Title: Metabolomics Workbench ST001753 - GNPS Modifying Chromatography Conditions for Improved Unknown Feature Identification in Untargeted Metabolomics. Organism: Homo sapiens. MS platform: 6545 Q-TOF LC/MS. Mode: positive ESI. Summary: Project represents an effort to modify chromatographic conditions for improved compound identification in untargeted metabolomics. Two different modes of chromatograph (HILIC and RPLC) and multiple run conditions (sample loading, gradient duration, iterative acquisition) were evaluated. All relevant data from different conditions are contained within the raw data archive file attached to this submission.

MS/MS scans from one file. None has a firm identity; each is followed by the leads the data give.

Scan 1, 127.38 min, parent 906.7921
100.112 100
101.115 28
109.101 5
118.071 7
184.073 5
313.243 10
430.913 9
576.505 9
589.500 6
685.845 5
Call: Small ions: 109.101 C8H13+, 100.112 C6H14N+. No confident formula. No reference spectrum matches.

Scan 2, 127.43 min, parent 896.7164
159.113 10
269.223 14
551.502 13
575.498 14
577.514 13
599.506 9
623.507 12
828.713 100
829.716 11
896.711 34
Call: No confident formula. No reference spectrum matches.

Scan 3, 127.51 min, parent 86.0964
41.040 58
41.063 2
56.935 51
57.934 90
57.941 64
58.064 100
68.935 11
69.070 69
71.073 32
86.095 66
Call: Ion formula C5H12N+; adduct and structure open.

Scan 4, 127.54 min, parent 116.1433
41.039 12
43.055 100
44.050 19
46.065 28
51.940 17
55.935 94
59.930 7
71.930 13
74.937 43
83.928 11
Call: Likely formula C7H17N ([M+H]+, ion C7H18N+). Much of the strong signal is not assigned to this ion.

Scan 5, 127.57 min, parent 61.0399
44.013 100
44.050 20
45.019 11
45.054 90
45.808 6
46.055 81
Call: Ion formula probably CH5N2O+. Much of the strong signal is not assigned to this ion.

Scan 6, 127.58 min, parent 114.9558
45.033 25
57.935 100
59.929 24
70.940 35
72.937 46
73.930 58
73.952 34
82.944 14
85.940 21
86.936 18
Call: Reads as inorganic or metal-containing ion.

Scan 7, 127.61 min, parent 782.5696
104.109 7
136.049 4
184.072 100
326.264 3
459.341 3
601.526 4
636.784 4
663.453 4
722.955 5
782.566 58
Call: Ion formula probably C44H81NO8P+. Class: Glycerophospholipids.
Peak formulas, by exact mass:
  184.072 C5H15NO4P+
  782.566 C44H81NO8P+ precursor

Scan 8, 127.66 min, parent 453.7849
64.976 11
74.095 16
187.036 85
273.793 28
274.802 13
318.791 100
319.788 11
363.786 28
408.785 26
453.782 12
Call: Reads as inorganic or metal-containing ion.

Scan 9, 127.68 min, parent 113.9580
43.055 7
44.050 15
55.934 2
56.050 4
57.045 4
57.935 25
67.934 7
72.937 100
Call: Reads as inorganic or metal-containing ion.

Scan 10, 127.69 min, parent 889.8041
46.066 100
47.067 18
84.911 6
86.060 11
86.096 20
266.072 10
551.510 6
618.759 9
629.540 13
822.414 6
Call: Small ions: 86.096 C5H12N+, 86.060 C4H8NO+, 46.066 C2H8N+. No confident formula. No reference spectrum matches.

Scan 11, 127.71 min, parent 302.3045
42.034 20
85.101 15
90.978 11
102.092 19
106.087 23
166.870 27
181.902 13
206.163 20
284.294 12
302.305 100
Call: Ion formula C18H40NO2+; adduct and structure open.

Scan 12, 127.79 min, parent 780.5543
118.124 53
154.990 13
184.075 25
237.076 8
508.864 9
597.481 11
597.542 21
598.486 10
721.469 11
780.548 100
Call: Ion formula probably C44H79NO8P+. Class: Glycerophospholipids.
Peak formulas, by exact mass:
  154.990 C6H4O3P+
  184.075 C12H10NO+
  237.076 C12H13O5+
  597.542 C37H73O5+
  780.548 C44H79NO8P+ precursor

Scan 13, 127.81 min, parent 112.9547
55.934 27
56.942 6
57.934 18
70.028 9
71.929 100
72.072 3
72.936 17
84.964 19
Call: Reads as inorganic or metal-containing ion.

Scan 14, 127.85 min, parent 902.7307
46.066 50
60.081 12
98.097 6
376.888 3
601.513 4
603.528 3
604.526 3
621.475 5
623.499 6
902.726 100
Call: Small ions: 98.097 C6H12N+, 60.081 C3H10N+, 46.066 C2H8N+. No confident formula. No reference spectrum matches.

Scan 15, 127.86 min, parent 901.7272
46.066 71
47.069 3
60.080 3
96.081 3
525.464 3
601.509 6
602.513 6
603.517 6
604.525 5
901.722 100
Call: Ion formula C57H98NaO6+; adduct and structure open. This ion alone may not settle the call.

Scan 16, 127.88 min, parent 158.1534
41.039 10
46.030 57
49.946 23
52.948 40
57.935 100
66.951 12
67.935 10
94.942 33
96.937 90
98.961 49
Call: Ion formula probably C9H20NO+. This spectrum alone may not be enough to confirm it. Much of the strong signal is not assigned to this ion.

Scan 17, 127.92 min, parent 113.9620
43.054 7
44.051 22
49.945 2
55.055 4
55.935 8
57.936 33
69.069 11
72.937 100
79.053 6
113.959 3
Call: Reads as inorganic or metal-containing ion.

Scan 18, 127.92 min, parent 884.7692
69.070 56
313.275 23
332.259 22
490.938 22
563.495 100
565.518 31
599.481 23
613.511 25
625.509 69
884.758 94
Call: Ion formula C56H102NO6+; adduct and structure open.

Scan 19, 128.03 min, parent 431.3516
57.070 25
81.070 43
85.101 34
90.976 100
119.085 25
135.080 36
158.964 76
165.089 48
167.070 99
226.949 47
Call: Ion formula probably C28H47O3+. Much of the strong signal is not assigned to this ion.

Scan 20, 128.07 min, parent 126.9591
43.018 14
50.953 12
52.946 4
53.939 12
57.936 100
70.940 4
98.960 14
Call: Reads as inorganic or metal-containing ion.

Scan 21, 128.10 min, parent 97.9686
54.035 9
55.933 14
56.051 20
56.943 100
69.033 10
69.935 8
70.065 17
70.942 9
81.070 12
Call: Reads as inorganic or metal-containing ion.

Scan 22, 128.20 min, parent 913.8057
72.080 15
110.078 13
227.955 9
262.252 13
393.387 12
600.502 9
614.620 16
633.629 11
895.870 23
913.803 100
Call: Ion formula probably C58H106NO6+. What was isolated is the M+1 isotope of that ion.

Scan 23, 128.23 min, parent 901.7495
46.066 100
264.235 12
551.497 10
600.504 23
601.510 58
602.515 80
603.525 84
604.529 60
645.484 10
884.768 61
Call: Small ions: 46.066 C2H8N+. No confident formula. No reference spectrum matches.

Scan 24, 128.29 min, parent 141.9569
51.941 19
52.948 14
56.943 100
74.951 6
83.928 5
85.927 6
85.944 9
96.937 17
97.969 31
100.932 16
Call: Reads as inorganic or metal-containing ion.

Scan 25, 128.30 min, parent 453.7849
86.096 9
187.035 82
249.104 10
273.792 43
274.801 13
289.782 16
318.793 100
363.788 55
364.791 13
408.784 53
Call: Reads as inorganic or metal-containing ion.

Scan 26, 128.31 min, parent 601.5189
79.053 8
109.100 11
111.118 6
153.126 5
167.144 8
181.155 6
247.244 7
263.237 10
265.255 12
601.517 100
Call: Ion formula probably C39H69O4+.

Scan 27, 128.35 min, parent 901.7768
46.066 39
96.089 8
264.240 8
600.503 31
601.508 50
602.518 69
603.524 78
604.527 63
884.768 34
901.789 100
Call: Small ions: 46.066 C2H8N+. No confident formula. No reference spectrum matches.

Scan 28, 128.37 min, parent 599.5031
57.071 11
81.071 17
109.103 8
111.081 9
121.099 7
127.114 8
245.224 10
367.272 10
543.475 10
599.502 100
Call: Ion formula probably C39H67O4+.

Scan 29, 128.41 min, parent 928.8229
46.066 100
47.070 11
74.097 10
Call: Small ions: 74.097 C4H12N+, 46.066 C2H8N+. No confident formula. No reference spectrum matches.

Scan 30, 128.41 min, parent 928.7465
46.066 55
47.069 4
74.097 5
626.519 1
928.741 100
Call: Small ions: 74.097 C4H12N+, 46.066 C2H8N+. No confident formula. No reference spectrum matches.
